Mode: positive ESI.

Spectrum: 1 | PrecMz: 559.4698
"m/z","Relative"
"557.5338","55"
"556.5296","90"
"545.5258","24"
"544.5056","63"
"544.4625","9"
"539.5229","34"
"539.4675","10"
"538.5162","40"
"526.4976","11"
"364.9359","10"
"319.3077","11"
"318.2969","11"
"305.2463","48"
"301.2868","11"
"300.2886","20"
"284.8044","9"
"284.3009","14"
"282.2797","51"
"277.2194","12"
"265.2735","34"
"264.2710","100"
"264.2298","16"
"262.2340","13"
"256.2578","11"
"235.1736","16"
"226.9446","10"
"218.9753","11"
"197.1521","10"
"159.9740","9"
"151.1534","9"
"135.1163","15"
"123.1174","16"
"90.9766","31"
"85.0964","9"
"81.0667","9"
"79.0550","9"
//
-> Ion formula probably C34H64NaO4+. This ion alone may not settle the call. Much of the strong signal is not assigned to this ion. RT = 562 s

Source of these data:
Organism: Homo sapiens
Acquired on: impact
Sample metadata: clinical group: healthy; extract: ethanol-water (9:1); method: C18 reverse phase, ESI positive, Maxis Impact HD; time: day 6; material: feces
Data set: Malawi Legume Study
Keywords: Stool, metabolomics
MassIVE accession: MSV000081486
